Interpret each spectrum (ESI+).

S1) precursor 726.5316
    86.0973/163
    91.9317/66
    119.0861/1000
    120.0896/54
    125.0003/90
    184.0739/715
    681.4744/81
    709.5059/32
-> By mass alone: 119.0861 C9H11+, 86.0973 C5H12N+. It comes off at 670 s.

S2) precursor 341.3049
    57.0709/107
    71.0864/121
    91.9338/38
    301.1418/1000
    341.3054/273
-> Ion formula C21H41O3+; adduct and structure open. Some main peaks are unassigned, so the spectrum may be mixed. It comes off at 680 s.

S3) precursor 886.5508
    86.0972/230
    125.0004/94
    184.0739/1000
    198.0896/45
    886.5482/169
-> Tentative composition C48H82NNaO10P+. Another ion of the same compound would help confirm this. Estimated probability 0.61. It comes off at 678 s.
Peaks: 86.0972 C5H12N+

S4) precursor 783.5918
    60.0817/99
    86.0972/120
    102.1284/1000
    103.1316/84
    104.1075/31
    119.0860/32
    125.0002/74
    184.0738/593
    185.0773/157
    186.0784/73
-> By mass alone: 102.1284 C6H16N+, 86.0972 C5H12N+, 60.0817 C3H10N+. It comes off at 675 s.

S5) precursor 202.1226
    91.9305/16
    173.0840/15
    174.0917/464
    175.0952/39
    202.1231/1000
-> [M+H]+ of C13H15NO; best candidate, uncertain: 6-ethoxy-2,4-dimethylquinoline, CCOc1ccc2nc(C)cc(C)c2c1. Likely class: Quinolines and derivatives. Estimated probability 0.67. It comes off at 681 s.
Structure candidates for C13H15NO [M+H]+, most likely first: 67% 6-ethoxy-2,4-dimethylquinoline, CCOc1ccc2nc(C)cc(C)c2c1 | 33% something else
Peaks: 174.0917 C11H12NO+ | 202.1231 precursor

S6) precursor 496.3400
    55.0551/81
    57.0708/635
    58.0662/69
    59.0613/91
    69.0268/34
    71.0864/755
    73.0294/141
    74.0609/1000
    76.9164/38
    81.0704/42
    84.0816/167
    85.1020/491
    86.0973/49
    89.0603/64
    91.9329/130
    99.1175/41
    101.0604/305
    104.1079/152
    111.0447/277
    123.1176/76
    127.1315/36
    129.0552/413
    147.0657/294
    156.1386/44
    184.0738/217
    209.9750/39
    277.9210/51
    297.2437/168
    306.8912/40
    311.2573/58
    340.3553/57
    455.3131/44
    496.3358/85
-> Tentative composition C24H51NO7P+. This scan alone may not settle the call. Estimated probability 0.71. It comes off at 686 s.
Peaks: 55.0551 C4H7+ | 57.0708 C4H9+ | 58.0662 C3H8N+ | 71.0864 C5H11+ | 73.0294 C3H5O2+ | 74.0609 C3H8NO+ | 81.0704 C6H9+ | 84.0816 C5H10N+ | 85.1020 C6H13+ | 86.0973 C5H12N+ | 99.1175 C7H15+ | 101.0604 C5H9O2+ | 104.1079 C5H14NO+ | 111.0447 C6H7O2+ | 123.1176 C9H15+ | 129.0552 C6H9O3+ | 147.0657 C6H11O4+ | 156.1386 C9H18NO+ | 297.2437 C18H33O3+ | 455.3131 C22H48O7P+

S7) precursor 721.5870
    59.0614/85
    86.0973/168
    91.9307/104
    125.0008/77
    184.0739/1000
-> Tentatively the lipid SM 34:0;O3 (C39H81N2O7P, [M+H]+). This scan alone may not settle the call. Estimated probability 0.63. It comes off at 670 s.
Peaks: 59.0614 C2H7N2+ | 86.0973 C5H12N+ | 125.0008 C2H6O4P+

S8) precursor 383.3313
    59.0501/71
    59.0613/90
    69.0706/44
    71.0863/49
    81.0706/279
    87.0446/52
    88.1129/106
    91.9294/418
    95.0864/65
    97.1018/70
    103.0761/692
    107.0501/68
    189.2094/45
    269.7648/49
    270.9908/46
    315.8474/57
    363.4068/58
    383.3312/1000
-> Ion formula C27H43O+; adduct and structure open. This scan alone may not settle the call. It comes off at 676 s.

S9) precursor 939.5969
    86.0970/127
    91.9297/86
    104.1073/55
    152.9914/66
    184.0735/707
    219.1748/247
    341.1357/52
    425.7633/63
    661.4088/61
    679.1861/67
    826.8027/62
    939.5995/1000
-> By mass alone: 104.1073 C5H14NO+, 86.0970 C5H12N+. It comes off at 665 s.

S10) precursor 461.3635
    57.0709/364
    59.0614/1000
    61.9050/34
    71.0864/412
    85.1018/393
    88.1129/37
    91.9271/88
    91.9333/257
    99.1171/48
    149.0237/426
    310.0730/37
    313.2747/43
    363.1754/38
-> Likely formula C29H48O4 ([M+H]+, ion C29H49O4+). Likely class: Benzene and substituted derivatives. Estimated probability 0.85. It comes off at 665 s.
Structure candidates for C29H48O4 [M+H]+, most likely first: 10% CC(C)CCCCCCCCOC(=O)c1ccccc1C(=O)OCCCCCCCC(C)C | 8% 1-O-decyl 2-O-undecyl benzene-1,2-dicarboxylate, CCCCCCCCCCCOC(=O)c1ccccc1C(=O)OCCCCCCCCCC | 5% CC(C)CCCCCCCCCCOC(=O)c1ccccc1C(=O)OCCCCCC(C)C | 4% 1-O-decyl 2-O-(9-methyldecyl) benzene-1,2-dicarboxylate, CCCCCCCCCCOC(=O)c1ccccc1C(=O)OCCCCCCCCC(C)C | 3% 2-O-(8-methylnonyl) 1-O-undecyl benzene-1,2-dicarboxylate, CCCCCCCCCCCOC(=O)c1ccccc1C(=O)OCCCCCCCC(C)C | 70% something else
Peaks: 57.0709 C4H9+ | 71.0864 C5H11+ | 85.1018 C6H13+ | 99.1171 C7H15+ | 149.0237 C8H5O3+ | 313.2747 C19H37O3+

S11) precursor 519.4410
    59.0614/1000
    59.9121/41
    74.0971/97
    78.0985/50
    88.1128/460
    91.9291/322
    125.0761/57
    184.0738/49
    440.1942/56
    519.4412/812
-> Tentative composition C31H60NaO4+. Another ion of the same compound would help confirm this. Some main peaks are unassigned, so the spectrum may be mixed. It comes off at 672 s.

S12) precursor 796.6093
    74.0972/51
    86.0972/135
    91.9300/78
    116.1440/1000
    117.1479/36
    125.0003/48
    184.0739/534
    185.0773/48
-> By mass alone: 116.1440 C7H18N+, 86.0972 C5H12N+, 74.0972 C4H12N+. It comes off at 672 s.

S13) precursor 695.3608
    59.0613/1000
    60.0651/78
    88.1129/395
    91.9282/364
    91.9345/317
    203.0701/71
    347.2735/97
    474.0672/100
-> By mass alone: 88.1129 C5H14N+, 59.0613 C2H7N2+. It comes off at 659 s.

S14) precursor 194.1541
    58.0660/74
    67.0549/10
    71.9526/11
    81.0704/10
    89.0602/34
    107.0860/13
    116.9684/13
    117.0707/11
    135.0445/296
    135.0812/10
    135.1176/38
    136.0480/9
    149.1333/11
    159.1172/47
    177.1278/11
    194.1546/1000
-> Likely formula C12H19NO ([M+H]+, ion C12H20NO+). It comes off at 672 s.

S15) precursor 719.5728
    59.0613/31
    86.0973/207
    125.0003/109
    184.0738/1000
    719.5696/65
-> Likely formula C39H79N2O7P ([M+H]+, ion C39H80N2O7P+). Estimated probability 0.87. It comes off at 689 s.
Peaks: 86.0973 C5H12N+ | 125.0003 C2H6O4P+ | 719.5696 precursor

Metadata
MS platform: Q-Exactive
Preparation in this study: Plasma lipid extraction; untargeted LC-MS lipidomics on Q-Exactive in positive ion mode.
Run type: pooled QC
Title: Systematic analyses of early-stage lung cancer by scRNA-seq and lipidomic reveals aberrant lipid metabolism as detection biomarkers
